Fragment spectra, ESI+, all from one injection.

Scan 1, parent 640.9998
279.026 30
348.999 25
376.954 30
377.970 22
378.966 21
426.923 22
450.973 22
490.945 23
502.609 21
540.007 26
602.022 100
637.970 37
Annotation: Likely inorganic or metal-containing ion. Eluted at 144 s.

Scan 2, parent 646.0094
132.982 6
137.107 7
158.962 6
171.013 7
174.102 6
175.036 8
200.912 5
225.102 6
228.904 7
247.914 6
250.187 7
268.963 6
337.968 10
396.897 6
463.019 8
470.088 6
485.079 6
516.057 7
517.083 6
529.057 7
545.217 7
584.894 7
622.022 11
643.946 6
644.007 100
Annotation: By mass alone: 174.102 C10H12N3+, 137.107 C8H13N2+. No formula scored well. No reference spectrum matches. Eluted at 298 s.

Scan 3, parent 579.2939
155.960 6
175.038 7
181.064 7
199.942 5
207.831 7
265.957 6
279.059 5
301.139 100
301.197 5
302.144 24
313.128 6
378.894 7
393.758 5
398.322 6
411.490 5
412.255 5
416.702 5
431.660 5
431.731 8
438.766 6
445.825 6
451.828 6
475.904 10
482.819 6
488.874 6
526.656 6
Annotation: Tentative composition C32H44NaO8+. This scan alone may not settle the call. Eluted at 411 s.

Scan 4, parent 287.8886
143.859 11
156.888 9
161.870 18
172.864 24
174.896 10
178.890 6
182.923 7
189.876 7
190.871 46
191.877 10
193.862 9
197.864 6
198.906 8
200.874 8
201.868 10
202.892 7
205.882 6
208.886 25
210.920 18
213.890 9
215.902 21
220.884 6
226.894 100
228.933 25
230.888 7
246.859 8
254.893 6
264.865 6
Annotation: Likely inorganic or metal-containing ion. Eluted at 748 s.

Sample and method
MS platform: impact
Sample: run type: blank; method: C18 RP-UHPLC, Bruker Maxis Impact, positive ESI
Dataset: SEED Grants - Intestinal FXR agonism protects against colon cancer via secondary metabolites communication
Keywords: SEED Grants, Mouse, GNPS, Metabolomics
Accession: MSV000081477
